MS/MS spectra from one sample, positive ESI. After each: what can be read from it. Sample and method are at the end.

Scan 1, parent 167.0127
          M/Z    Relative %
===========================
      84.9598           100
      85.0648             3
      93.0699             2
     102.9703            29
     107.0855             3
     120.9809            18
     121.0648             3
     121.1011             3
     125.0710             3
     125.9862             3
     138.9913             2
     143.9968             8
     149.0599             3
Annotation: Likely inorganic or metal-containing ion. Estimated probability 0.80. tR 196 s.

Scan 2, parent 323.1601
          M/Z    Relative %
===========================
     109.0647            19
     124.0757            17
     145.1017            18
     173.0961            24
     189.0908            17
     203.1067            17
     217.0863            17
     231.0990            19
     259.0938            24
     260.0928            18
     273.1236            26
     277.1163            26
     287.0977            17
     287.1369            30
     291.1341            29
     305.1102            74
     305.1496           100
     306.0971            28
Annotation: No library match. No confident formula. Neutral losses: H2O to 305.1496, CH4O to 291.1341. By mass alone: 124.0757 C7H10NO+, 109.0647 C7H9O+. tR 199 s.

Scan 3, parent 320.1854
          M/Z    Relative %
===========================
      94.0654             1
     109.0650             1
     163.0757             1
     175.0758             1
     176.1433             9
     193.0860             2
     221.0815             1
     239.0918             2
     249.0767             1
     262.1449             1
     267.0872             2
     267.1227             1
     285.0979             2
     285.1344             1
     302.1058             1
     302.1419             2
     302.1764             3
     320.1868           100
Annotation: Best ion formula, uncertain: C18H26NO4+. A better scan would help confirm this. Estimated probability 0.79. tR 200 s.
Fragment ions: 320.1868: C18H26NO4+ precursor; 221.0815: C12H13O4+; 193.0860: C11H13O3+; 176.1433: C12H18N+; 175.0758: C11H11O2+; 163.0757: C10H11O2+; 109.0650: C7H9O+; 94.0654: C6H8N+

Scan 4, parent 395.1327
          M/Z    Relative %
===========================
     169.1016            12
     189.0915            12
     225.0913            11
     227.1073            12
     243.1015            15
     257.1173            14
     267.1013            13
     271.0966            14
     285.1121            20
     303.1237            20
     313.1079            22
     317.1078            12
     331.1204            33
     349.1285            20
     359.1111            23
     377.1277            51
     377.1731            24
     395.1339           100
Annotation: Probably not a sample metabolite as such: calcium adduct ion, CaC17H27N2O4S+. Estimated probability 0.67. tR 200 s.

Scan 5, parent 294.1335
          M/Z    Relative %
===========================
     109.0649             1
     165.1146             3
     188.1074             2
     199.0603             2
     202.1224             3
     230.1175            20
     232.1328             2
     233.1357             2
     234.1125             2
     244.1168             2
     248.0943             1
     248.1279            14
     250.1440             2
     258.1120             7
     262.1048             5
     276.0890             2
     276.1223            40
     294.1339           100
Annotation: Likely formula C15H19NO5 ([M+H]+, ion C15H20NO5+). Estimated probability 0.90. tR 201 s.
Fragment ions: 294.1339: C15H20NO5+ precursor; 276.1223: C15H18NO4+; 258.1120: C15H16NO3+; 250.1440: C14H20NO3+; 248.1279: C14H18NO3+; 234.1125: C13H16NO3+; 232.1328: C14H18NO2+; 230.1175: C14H16NO2+; 202.1224: C13H16NO+; 199.0603: C9H11O5+

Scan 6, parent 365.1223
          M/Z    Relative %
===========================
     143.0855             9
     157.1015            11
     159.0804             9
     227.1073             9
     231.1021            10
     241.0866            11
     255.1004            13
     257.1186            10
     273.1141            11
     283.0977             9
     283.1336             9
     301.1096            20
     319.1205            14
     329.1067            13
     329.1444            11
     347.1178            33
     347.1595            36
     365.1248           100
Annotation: Best ion formula, uncertain: C18H21O8+. A better scan would help confirm this. tR 201 s.

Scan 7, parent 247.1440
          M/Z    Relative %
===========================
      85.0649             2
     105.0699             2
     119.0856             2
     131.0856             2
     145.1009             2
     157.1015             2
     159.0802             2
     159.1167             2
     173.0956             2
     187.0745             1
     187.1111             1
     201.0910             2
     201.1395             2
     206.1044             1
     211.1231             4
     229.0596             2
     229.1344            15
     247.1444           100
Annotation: Best ion formula, uncertain: C14H19N2O2+. Estimated probability 0.84. tR 202 s.
Fragment ions: 247.1444: C14H19N2O2+ precursor; 229.1344: C14H17N2O+; 211.1231: C14H15N2+; 201.1395: C13H17N2+; 201.0910: C13H13O2+; 187.1111: C13H15O+; 187.0745: C12H11O2+; 173.0956: C12H13O+; 159.1167: C12H15+; 159.0802: C11H11O+; 157.1015: C12H13+; 131.0856: C10H11+; 119.0856: C9H11+; 105.0699: C8H9+; 85.0649: C5H9O+

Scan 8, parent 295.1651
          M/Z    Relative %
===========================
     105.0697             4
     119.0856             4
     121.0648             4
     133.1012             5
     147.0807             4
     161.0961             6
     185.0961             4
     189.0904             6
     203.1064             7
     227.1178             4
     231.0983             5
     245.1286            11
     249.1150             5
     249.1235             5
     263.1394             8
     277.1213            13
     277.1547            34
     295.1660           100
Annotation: Best ion formula, uncertain: C15H23N2O4+. Estimated probability 0.67. tR 203 s.
Fragment ions: 295.1660: C15H23N2O4+ precursor; 277.1547: C15H21N2O3+; 263.1394: C14H19N2O3+; 249.1235: C13H17N2O3+; 245.1286: C14H17N2O2+; 227.1178: C14H15N2O+; 203.1064: C13H15O2+; 189.0904: C12H13O2+; 185.0961: C13H13O+; 161.0961: C11H13O+; 147.0807: C10H11O+; 121.0648: C8H9O+; 119.0856: C9H11+; 105.0697: C8H9+

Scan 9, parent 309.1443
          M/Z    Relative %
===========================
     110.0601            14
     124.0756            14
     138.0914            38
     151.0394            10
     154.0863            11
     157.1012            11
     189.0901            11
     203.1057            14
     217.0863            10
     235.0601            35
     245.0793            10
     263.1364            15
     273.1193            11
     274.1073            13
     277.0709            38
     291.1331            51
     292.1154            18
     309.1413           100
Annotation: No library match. No confident formula. Neutral losses: H2O to 291.1331, H2O + NH3 to 274.1073. By mass alone: 157.1012 C12H13+, 154.0863 C8H12NO2+, 138.0914 C8H12NO+, 124.0756 C7H10NO+, 110.0601 C6H8NO+. tR 204 s.

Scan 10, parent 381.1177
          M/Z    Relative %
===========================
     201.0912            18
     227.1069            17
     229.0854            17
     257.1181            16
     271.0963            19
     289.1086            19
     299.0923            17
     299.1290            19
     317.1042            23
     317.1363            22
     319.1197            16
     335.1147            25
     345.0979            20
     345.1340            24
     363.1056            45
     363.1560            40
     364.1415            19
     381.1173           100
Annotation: Best ion formula, uncertain: C18H21O9+. tR 205 s.

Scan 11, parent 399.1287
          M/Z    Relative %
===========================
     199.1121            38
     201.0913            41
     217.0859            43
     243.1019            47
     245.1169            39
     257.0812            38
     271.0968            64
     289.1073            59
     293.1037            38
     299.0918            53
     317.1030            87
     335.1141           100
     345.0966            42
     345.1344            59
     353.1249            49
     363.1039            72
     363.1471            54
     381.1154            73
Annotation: Probably not a sample metabolite as such: calcium adduct ion, CaC15H28O8Na+. Estimated probability 0.84. tR 206 s.

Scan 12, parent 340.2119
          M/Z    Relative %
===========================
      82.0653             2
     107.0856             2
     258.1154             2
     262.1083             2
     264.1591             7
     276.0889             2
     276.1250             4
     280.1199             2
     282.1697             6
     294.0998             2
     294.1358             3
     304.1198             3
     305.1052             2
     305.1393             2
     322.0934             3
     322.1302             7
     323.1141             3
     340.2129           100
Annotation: Best ion formula, uncertain: C18H30NO5+. This ion alone may not settle the call. tR 207 s.

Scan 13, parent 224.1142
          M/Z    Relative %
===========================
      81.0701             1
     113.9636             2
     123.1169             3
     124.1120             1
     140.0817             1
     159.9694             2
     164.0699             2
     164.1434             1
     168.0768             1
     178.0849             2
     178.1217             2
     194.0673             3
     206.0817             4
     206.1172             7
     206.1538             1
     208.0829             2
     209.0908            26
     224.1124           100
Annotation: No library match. Formula candidates: C9H14N5O2+ (score 0.67, explains 50%). Assuming C9H14N5O2+: fragments: 208.0829 C8H10N5O2+, 194.0673 C7H8N5O2+, 168.0768 C7H10N3O2+, 140.0817 C6H10N3O+, 81.0701 C6H9+. tR 208 s.

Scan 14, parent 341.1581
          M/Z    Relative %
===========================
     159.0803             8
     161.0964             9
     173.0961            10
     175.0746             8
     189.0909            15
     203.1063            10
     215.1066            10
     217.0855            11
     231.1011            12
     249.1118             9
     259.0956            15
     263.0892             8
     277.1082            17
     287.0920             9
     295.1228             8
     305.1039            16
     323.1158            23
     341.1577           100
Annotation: Likely formula C17H24O7 ([M+H]+, ion C17H25O7+). Estimated probability 0.81. tR 208 s.
Fragment ions: 341.1577: C17H25O7+ precursor; 249.1118: C14H17O4+; 231.1011: C14H15O3+; 215.1066: C14H15O2+; 203.1063: C13H15O2+; 189.0909: C12H13O2+; 175.0746: C11H11O2+; 173.0961: C12H13O+; 161.0964: C11H13O+; 159.0803: C11H11O+

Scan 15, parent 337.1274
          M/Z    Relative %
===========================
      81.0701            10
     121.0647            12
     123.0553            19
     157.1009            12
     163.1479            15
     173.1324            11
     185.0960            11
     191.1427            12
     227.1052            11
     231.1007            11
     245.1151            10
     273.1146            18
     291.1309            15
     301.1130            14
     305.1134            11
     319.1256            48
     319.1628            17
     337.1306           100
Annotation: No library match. No confident formula. By mass alone: 173.1324 C13H17+, 163.1479 C12H19+, 157.1009 C12H13+, 123.0553 C6H7N2O+, 121.0647 C8H9O+, 81.0701 C6H9+. tR 210 s.

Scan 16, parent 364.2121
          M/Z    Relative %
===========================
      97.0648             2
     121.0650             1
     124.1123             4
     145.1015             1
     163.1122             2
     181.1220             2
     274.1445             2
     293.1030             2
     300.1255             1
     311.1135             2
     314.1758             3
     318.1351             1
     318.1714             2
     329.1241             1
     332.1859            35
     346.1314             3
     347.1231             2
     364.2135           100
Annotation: Likely formula C20H29NO5 ([M+H]+, ion C20H30NO5+). Estimated probability 0.70. tR 210 s.
Fragment ions: 364.2135: C20H30NO5+ precursor; 332.1859: C19H26NO4+; 314.1758: C19H24NO3+; 274.1445: C16H20NO3+; 181.1220: C11H17O2+; 163.1122: C11H15O+; 124.1123: C8H14N+; 97.0648: C6H9O+

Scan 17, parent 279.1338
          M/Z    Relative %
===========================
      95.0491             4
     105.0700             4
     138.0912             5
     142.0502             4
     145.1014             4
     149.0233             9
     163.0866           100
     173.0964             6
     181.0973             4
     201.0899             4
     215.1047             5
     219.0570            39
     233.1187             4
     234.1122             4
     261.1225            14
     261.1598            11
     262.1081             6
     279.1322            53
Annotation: Best ion formula, uncertain: C14H19N2O4+. Estimated probability 0.84. tR 211 s.
Fragment ions: 279.1322: C14H19N2O4+ precursor; 262.1081: C14H16NO4+; 234.1122: C13H16NO3+; 181.0973: C9H13N2O2+; 173.0964: C12H13O+; 163.0866: C9H11N2O+; 149.0233: C8H5O3+; 142.0502: C6H8NO3+; 138.0912: C8H12NO+

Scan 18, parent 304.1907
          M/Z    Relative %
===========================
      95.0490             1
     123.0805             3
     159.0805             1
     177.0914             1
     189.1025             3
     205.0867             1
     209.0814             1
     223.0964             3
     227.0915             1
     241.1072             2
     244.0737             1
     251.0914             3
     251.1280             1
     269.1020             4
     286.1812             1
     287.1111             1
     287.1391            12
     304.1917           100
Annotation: Best ion formula, uncertain: C18H26NO3+. tR 213 s.

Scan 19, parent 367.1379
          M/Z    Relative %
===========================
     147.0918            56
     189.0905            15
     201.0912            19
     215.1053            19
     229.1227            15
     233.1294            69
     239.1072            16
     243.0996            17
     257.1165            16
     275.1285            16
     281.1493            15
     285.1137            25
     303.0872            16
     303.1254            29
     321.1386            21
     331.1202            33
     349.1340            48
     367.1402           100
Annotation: Composition C18H23O8+; not identified further. A better scan would help confirm this. tR 213 s.

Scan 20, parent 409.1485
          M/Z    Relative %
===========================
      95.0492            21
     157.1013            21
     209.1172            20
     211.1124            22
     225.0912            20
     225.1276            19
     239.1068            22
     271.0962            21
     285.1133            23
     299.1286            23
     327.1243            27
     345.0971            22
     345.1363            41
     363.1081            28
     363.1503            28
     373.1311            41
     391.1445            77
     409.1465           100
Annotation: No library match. No confident formula. By mass alone: 157.1013 C12H13+, 95.0492 C6H7O+. tR 214 s.

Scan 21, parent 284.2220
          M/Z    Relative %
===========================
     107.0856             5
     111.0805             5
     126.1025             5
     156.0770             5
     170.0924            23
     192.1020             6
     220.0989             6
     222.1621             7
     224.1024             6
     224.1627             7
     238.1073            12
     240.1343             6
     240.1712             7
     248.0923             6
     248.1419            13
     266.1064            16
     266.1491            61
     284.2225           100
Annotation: Composition C16H30NO3+; not identified further. A better scan would help confirm this. tR 215 s.

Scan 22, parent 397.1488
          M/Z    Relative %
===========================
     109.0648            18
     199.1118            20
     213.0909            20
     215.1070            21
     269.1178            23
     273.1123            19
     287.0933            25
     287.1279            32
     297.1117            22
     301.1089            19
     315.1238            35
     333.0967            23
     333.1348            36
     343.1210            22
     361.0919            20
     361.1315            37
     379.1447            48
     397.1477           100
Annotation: Best ion formula, uncertain: C19H25O9+. This ion alone may not settle the call. Estimated probability 0.79. tR 215 s.
Fragment ions: 397.1477: C19H25O9+ precursor; 333.0967: C17H17O7+; 315.1238: C18H19O5+; 297.1117: C18H17O4+; 287.1279: C17H19O4+; 273.1123: C16H17O4+; 269.1178: C17H17O3+; 215.1070: C14H15O2+; 213.0909: C14H13O2+; 199.1118: C14H15O+; 109.0648: C7H9O+

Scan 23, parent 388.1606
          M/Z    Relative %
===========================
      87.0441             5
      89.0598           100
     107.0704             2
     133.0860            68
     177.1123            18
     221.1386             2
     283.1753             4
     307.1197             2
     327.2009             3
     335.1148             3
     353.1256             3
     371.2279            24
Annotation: Likely formula C17H22O9 ([M+NH4]+, ion C17H26NO9+). Estimated probability 0.87. tR 217 s.
Fragment ions: 177.1123: C8H17O4+; 89.0598: C4H9O2+; 87.0441: C4H7O2+

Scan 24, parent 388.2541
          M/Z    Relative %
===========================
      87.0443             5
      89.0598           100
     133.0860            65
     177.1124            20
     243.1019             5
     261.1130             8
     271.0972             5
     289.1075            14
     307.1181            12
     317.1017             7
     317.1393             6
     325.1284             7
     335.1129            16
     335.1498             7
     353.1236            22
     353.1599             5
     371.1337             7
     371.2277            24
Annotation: [M+NH4]+ of C16H34O9; best candidate, uncertain: Octaethylene glycol, OCCOCCOCCOCCOCCOCCOCCOCCO. Class: Organooxygen compounds. Estimated probability 0.60. tR 219 s.
Possible structures for C16H34O9 [M+NH4]+ (probability): Octaethylene glycol, OCCOCCOCCOCCOCCOCCOCCOCCO 0.60; none of these 0.40
Fragment ions: 371.2277: C16H35O9+; 177.1124: C8H17O4+; 89.0598: C4H9O2+; 87.0443: C4H7O2+

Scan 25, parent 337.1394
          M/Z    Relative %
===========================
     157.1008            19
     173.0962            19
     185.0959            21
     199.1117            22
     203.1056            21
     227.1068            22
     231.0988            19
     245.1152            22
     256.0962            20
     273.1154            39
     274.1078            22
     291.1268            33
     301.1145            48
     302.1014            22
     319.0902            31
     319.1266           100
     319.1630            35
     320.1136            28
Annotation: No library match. No confident formula. Neutral losses: NH3 to 320.1136, H2O + NH3 to 302.1014. By mass alone: 157.1008 C12H13+. tR 221 s.

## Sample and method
Source given for the study: environmental samples
Instrument: Q Exactive
Study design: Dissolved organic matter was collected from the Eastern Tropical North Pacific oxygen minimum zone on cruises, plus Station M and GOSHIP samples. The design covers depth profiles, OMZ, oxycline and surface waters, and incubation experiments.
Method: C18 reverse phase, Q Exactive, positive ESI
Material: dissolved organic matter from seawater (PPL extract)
Extract: solid phase extraction (PPL), methanol
Title: Lab ETNP 2017 and 2018
Repository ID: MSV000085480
